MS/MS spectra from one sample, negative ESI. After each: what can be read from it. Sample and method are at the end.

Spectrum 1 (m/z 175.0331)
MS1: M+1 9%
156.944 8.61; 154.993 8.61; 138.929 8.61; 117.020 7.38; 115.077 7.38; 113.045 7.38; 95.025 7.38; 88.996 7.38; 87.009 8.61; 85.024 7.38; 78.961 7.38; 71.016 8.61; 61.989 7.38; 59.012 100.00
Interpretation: No confident formula. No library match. RT = 6.7 min

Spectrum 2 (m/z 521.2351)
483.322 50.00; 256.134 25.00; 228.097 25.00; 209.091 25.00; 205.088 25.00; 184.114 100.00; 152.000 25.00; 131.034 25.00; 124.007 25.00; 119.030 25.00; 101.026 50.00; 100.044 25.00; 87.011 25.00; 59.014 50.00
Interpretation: Low-mass fragments fit 87.011 C3H3O3-, 59.014 C2H3O2-. No confident formula. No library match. RT = 6.7 min

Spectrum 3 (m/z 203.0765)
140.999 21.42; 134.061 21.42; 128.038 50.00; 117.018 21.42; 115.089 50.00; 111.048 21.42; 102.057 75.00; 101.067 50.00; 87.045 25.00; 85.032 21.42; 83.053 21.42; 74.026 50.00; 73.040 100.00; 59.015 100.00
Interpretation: Low-mass fragments fit 111.048 C6H7O2-, 74.026 C2H4NO2-, 59.015 C2H3O2-. Possible markers: 74.026 (glycinate). No confident formula. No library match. RT = 6.8 min

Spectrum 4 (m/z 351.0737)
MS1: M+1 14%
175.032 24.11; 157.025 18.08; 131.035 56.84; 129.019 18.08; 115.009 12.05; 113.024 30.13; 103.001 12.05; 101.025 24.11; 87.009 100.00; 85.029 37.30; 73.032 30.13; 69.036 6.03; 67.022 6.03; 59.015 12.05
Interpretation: Low-mass fragments fit 87.009 C3H3O3-, 69.036 C4H5O-, 59.015 C2H3O2-. No confident formula. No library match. RT = 6.7 min

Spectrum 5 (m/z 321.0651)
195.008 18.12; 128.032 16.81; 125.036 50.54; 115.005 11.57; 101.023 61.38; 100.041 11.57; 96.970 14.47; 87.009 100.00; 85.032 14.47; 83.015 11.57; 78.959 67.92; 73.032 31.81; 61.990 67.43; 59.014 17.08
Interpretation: Low-mass fragments fit 115.005 C4H3O4-, 100.041 C4H6NO2-, 87.009 C3H3O3-, 83.015 C4H3O2-, 59.014 C2H3O2-. No confident formula. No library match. RT = 6.7 min

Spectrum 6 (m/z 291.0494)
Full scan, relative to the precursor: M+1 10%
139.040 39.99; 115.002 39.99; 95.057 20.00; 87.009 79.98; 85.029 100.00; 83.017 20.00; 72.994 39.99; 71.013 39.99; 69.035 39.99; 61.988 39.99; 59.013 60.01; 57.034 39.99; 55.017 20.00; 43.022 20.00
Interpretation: Low-mass fragments fit 87.009 C3H3O3-, 72.994 C2HO3-, 71.013 C3H3O2-, 59.013 C2H3O2-, 57.034 C3H5O-. Tentative formulas, best first: C8H12N4O6P-, score 0.36. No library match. RT = 6.7 min

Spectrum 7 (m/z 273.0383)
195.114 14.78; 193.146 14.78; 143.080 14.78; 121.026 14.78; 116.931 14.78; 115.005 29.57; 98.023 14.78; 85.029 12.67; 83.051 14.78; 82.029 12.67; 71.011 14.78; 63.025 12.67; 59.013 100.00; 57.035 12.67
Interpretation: Low-mass fragments fit 115.005 C4H3O4-, 59.013 C2H3O2-, 57.035 C3H5O-. No confident formula. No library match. RT = 6.7 min

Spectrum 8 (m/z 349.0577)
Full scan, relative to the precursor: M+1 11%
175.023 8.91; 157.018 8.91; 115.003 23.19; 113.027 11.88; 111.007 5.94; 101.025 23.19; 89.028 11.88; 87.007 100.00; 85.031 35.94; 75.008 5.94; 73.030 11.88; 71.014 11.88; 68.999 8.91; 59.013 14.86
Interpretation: Low-mass fragments fit 115.003 C4H3O4-, 85.031 C4H5O2-, 75.008 C2H3O3-, 73.030 C3H5O2-, 71.014 C3H3O2-, 59.013 C2H3O2-. No confident formula. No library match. RT = 6.7 min

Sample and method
Source: Haliotis discus hannai
Mass spectrometer: ABI Sciex 5600 TripleTOF
Sample: material: hepatopancreas; treatment: 31 °C acute heat for 3 hours; acclimation: 30 °C for 62 days; method: negative ion mode, HILIC; chromatography: HILIC; Acquity UPLC BEH Amide (100 x 2.1mm, 1.7µm); heat exposure: group H exposure to 31°C for 3hours
Data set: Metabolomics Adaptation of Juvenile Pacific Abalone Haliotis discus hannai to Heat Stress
